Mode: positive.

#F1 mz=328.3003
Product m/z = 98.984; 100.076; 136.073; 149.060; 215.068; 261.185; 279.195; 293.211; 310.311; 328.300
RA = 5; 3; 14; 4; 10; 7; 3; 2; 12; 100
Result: Fragments with one fitting formula: 100.076 C5H10NO+. No formula scored well. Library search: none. Observed at 600 s.

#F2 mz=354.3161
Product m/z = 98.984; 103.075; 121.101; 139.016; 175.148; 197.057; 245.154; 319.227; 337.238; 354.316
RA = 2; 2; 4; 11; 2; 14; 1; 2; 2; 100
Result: Fragments with one fitting formula: 121.101 C9H13+, 103.075 C5H11O2+. No formula scored well. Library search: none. Observed at 604 s.

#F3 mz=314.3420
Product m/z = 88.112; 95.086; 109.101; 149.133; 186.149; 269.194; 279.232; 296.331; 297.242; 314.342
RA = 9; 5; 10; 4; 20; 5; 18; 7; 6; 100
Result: Best ion formula, uncertain: C20H44NO+. Observed at 619 s.

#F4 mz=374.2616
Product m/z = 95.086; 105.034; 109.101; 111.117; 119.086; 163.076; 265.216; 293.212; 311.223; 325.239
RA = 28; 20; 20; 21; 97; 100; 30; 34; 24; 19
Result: Likely formula C20H36O6 ([M+H]+, ion C20H37O6+). The selected precursor is its M+1 isotope peak. Confidence 0.73. Observed at 652 s.

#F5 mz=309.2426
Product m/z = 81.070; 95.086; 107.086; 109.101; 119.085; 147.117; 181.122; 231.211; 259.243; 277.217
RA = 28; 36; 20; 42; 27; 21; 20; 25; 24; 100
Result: Tentatively the lipid FA 18:3;O methyl ester (C19H32O3, [M+H]+). Confidence 0.53. Observed at 664 s.
Peak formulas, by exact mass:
277.217 C18H29O2+ (loss of CH4O)
231.211 C17H27+ (loss of C2H6O3)
181.122 C11H17O2+ (loss of C8H16O)
147.117 C11H15+ (loss of C8H18O3)
119.085 C9H11+ (loss of C10H22O3)
109.101 C8H13+
107.086 C8H11+
95.086 C7H11+
81.070 C6H9+

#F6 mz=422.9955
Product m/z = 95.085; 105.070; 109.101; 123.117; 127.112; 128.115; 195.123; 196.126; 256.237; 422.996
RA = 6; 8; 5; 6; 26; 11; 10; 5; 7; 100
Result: Fragments with one fitting formula: 127.112 C8H15O+, 123.117 C9H15+, 109.101 C8H13+, 105.070 C8H9+, 95.085 C7H11+. No formula scored well. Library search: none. Observed at 669 s.

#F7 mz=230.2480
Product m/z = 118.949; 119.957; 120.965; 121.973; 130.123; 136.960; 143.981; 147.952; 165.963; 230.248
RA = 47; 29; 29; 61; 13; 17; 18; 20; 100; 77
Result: Best ion formula, uncertain: C14H32NO+. This spectrum alone may not be enough to confirm it. Some main peaks are unassigned, so the spectrum may be mixed. Observed at 786 s.

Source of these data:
Source given for the study: environmental samples
MS platform: Q Exactive
This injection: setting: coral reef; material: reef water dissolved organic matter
Dataset: Moorea2021 Diel PearlJam Recharge
